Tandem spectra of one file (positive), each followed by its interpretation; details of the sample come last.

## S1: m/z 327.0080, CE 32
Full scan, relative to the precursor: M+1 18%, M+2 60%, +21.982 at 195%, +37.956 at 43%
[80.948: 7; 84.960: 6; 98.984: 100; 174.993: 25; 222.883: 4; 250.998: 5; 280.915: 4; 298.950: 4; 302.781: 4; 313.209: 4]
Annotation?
Tentative composition C9H19Cl3O4P+. The call may need more than this one scan. (p = 0.80). RT = 13.6 min

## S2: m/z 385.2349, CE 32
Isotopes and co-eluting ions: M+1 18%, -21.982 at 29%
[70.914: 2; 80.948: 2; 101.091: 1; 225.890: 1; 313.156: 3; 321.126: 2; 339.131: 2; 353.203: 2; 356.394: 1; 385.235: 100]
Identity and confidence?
Tentative composition C22H34NaO4+. This scan alone may not settle the call. RT = 13.7 min

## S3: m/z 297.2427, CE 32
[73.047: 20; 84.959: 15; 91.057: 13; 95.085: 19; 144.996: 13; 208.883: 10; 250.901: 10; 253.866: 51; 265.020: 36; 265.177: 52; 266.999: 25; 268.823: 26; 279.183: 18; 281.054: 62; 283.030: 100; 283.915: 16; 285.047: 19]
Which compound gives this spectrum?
Tentative composition C18H33O3+. This scan alone may not settle the call. Much of the strong signal is not assigned to this ion. The spectrum may be mixed. RT = 13.7 min

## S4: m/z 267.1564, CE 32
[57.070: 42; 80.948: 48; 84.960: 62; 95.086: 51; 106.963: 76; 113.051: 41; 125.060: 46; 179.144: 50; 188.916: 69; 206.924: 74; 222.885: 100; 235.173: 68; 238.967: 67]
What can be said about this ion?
Reads as inorganic or metal-containing ion. (p = 0.80) The spectrum may be mixed. RT = 13.7 min

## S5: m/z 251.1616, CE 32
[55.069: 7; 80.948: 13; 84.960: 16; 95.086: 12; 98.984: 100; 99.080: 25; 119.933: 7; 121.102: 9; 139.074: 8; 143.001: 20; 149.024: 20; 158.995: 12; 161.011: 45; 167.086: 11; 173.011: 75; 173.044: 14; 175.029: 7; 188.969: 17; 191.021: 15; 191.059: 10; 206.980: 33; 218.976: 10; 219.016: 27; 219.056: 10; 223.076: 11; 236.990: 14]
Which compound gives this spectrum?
Tentative composition C13H24NaO3+. This ion alone may not settle the call. Much of the strong signal is not assigned to this ion. The spectrum may be mixed. RT = 13.6 min

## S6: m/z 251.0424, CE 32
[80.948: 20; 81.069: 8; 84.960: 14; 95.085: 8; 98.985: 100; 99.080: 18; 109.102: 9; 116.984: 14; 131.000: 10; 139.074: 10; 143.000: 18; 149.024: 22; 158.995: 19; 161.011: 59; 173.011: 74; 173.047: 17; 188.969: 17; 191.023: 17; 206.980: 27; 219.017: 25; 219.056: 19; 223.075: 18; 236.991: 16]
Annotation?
Reads as metal adduct ion. (p = 0.53) The spectrum may be mixed. RT = 13.6 min

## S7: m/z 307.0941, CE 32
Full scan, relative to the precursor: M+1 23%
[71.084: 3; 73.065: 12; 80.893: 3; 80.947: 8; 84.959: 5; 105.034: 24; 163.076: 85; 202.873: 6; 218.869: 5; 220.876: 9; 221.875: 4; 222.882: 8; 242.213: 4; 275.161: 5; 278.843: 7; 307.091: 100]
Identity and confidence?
Fragments with one fitting formula: 73.065 C4H9O+. Tentative formulas, best first: C12H20O7P+ (38% of fragment height). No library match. RT = 13.7 min

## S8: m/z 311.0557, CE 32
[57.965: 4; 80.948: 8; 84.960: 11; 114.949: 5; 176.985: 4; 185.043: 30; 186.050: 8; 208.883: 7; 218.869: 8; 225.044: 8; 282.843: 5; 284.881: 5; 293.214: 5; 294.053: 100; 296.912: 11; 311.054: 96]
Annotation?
No confident formula. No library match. The spectrum may be mixed. RT = 13.7 min

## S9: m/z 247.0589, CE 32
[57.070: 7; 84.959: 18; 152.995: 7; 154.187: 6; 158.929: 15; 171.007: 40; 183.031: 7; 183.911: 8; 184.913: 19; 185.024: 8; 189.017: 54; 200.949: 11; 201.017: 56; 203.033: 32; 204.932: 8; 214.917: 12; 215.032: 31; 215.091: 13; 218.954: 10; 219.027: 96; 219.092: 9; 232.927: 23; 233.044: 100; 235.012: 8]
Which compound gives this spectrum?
Mass differences fit C2H4 to 219.027, CH4O to 215.032, C2H6O to 201.017. Fragments with one fitting formula: 57.070 C4H9+. No confident formula. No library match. The spectrum may be mixed. RT = 13.6 min

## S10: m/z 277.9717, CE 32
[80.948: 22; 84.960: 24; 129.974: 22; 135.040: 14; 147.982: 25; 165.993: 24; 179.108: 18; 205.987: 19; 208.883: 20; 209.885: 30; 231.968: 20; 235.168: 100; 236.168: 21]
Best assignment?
Reads as inorganic or metal-containing ion. This scan alone may not settle the call. (p = 0.78). RT = 13.7 min

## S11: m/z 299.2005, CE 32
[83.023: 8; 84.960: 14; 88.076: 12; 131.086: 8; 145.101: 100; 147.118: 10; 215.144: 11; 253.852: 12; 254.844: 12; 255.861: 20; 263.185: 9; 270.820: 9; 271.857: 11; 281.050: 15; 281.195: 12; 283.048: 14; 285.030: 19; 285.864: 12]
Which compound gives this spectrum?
Fragments with one fitting formula: 145.101 C11H13+, 131.086 C10H11+, 88.076 C4H10NO+. No confident formula. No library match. The spectrum may be mixed. RT = 13.6 min

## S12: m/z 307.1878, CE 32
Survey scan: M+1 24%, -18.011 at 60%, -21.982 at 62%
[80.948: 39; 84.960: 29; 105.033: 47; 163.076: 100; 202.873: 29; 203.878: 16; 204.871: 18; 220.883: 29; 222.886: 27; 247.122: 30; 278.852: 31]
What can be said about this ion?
Tentative composition C16H28NaO4+. This ion alone may not settle the call. RT = 13.7 min

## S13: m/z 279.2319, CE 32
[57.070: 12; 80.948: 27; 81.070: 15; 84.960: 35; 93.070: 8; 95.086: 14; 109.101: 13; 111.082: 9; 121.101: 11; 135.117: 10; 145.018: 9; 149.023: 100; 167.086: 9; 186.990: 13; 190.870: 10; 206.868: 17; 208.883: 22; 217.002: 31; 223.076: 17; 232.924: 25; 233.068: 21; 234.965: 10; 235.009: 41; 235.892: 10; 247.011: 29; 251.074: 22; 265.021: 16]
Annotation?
Tentative composition C18H31O2+. This ion alone may not settle the call. Much of the strong signal is not assigned to this ion. The spectrum may be mixed. RT = 13.7 min

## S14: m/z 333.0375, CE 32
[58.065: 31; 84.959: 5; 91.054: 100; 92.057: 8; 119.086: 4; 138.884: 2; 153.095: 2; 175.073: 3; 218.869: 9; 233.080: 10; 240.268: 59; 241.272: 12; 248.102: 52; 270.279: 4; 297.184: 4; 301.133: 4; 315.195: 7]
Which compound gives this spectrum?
Fragments with one fitting formula: 91.054 C7H7+, 58.065 C3H8N+. Possible markers: 91.054 (benzyl or tropylium). No confident formula. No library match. The spectrum may be mixed. RT = 13.7 min

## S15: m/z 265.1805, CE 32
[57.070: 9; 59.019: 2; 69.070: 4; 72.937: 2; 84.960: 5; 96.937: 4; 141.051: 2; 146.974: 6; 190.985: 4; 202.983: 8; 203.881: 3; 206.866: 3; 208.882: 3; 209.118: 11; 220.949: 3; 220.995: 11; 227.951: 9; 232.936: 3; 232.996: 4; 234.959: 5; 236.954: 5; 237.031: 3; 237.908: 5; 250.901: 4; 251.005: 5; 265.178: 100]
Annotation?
Mass differences fit C4H8 to 209.118. Fragments with one fitting formula: 69.070 C5H9+, 57.070 C4H9+. No confident formula. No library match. The spectrum may be mixed. RT = 13.7 min

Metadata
Source: Homo sapiens
Instrument: Thermo Q Exactive HF-X Orbitrap
Run details: material: seminal plasma; clinical group: low semen quality; birth outcome: Not-live birth; seminal quality: LSQ; chromatography: Reversed phase; Acquity UPLC HSS T3 C18 (100 x 2.1mm, 1.8um)
Project: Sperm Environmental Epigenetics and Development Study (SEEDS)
